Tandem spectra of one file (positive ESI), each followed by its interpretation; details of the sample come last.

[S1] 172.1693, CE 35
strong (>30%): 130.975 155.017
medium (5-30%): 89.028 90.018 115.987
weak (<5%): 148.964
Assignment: Tentative composition C10H22NO+. This scan alone may not settle the call. Much of the strong signal is not assigned to this ion. Elutes at 48.2 min.

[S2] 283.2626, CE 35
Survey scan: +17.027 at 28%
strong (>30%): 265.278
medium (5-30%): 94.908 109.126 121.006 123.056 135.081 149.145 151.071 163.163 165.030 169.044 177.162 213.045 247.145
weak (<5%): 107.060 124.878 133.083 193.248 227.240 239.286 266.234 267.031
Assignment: Tentative composition C18H35O2+. This scan alone may not settle the call. Much of the strong signal is not assigned to this ion. Elutes at 49.0 min.

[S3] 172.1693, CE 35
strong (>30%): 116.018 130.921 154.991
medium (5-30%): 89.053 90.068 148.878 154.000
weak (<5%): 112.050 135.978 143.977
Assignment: Tentative composition C10H22NO+. This scan alone may not settle the call. Much of the strong signal is not assigned to this ion. Elutes at 49.0 min.

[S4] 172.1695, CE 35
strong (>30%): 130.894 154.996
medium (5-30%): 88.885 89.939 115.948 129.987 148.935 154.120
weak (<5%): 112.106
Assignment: Tentative composition C10H22NO+. Much of the strong signal is not assigned to this ion. Elutes at 49.9 min.

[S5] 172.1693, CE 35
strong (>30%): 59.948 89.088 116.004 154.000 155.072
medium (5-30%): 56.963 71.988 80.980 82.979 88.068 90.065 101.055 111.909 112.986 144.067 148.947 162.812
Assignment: Tentative composition C10H22NO+. This scan alone may not settle the call. Much of the strong signal is not assigned to this ion. Elutes at 50.3 min.

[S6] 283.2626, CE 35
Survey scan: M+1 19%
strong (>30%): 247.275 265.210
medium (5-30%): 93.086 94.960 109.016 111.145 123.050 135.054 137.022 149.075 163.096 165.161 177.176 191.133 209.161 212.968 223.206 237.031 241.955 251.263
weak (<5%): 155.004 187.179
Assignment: Tentative composition C18H35O2+. This scan alone may not settle the call. Much of the strong signal is not assigned to this ion. Elutes at 50.4 min.

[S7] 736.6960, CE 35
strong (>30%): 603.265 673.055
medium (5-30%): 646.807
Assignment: Tentative composition C50H90NO2+. Much of the strong signal is not assigned to this ion. Elutes at 50.5 min.

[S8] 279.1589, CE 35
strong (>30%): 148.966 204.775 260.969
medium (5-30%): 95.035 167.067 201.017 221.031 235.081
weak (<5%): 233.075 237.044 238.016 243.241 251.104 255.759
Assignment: Tentative composition C16H23O4+. Much of the strong signal is not assigned to this ion. Elutes at 51.0 min.

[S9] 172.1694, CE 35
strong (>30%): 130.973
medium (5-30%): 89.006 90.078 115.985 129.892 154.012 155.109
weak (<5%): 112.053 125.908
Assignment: Tentative composition C10H22NO+. Much of the strong signal is not assigned to this ion. The spectrum may be mixed. Elutes at 51.1 min.

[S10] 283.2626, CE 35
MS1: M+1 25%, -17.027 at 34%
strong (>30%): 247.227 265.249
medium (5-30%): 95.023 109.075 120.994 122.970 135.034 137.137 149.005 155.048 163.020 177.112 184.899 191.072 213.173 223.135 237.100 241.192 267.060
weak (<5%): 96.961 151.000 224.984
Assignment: Tentative composition C18H35O2+. Much of the strong signal is not assigned to this ion. Elutes at 51.4 min.

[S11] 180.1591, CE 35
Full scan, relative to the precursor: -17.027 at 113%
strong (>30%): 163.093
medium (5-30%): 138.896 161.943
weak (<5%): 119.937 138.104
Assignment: Tentative composition C8H22NO3+. Another ion of the same compound would help confirm this. Much of the strong signal is not assigned to this ion. Elutes at 51.6 min.

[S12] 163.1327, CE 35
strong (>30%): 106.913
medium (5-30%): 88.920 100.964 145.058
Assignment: Tentative composition C8H19O3+. Much of the strong signal is not assigned to this ion. The spectrum may be mixed. Elutes at 51.8 min.

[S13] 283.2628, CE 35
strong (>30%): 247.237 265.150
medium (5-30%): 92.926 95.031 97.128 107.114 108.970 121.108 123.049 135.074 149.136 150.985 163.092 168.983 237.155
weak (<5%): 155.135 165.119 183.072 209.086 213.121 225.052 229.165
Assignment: Tentative composition C18H35O2+. Much of the strong signal is not assigned to this ion. Elutes at 52.2 min.

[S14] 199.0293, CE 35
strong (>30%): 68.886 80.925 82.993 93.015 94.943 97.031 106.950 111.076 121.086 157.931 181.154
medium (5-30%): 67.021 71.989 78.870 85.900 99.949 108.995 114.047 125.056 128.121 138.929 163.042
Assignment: Unassigned. The spectrum may be mixed. Elutes at 52.3 min.

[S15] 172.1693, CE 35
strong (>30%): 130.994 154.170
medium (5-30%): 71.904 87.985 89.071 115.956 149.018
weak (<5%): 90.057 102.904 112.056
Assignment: Tentative composition C10H22NO+. Much of the strong signal is not assigned to this ion. The spectrum may be mixed. Elutes at 52.4 min.

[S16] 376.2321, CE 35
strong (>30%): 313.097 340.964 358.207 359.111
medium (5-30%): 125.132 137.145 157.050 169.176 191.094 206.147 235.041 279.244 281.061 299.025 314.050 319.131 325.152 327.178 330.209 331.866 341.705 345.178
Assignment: Unassigned. The spectrum may be mixed. Elutes at 52.7 min.

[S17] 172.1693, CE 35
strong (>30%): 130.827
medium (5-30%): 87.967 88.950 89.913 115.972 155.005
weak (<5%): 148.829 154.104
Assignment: Tentative composition C10H22NO+. Much of the strong signal is not assigned to this ion. Elutes at 52.8 min.

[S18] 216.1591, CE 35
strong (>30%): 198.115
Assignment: Tentative composition C11H22NO3+. Much of the strong signal is not assigned to this ion. Elutes at 52.9 min.

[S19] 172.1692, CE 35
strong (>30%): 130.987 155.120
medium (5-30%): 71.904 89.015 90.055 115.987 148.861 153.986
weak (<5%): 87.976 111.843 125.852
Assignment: Tentative composition C10H22NO+. Much of the strong signal is not assigned to this ion. The spectrum may be mixed. Elutes at 53.7 min.

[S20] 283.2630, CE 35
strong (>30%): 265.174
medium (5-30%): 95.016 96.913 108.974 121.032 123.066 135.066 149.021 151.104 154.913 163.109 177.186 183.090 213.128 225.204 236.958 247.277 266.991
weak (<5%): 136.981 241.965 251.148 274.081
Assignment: Tentative composition C18H35O2+. Much of the strong signal is not assigned to this ion. Elutes at 54.0 min.

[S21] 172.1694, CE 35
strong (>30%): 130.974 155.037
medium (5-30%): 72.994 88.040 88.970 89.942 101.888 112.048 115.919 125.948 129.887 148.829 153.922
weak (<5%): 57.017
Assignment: Tentative composition C10H22NO+. Much of the strong signal is not assigned to this ion. Elutes at 54.0 min.

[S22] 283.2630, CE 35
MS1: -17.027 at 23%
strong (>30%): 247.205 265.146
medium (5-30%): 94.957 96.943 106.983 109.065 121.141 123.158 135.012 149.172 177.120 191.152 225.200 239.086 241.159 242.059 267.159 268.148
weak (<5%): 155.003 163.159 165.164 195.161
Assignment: Tentative composition C18H35O2+. Much of the strong signal is not assigned to this ion. Elutes at 54.8 min.

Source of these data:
Acquired on: LTQ-FT (Thermo Fisher Scientific)
This injection: a blank or control run
Dataset: LC-MS analysis of parsley
Accession: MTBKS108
